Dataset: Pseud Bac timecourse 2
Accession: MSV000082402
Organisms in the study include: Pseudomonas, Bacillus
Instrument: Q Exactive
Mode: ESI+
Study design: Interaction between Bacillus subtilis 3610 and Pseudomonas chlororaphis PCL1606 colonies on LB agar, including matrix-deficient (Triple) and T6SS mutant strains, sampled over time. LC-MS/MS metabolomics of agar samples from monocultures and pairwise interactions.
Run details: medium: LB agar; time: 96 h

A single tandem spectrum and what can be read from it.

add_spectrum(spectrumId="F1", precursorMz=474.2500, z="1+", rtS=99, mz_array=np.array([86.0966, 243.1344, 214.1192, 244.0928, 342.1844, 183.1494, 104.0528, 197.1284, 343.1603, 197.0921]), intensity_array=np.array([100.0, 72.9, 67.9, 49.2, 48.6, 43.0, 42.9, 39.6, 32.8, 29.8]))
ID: Fragments with one fitting formula: 86.0966 C5H12N+. Commonly read as 86.0966 (leucine or isoleucine immonium), though other structures fit.
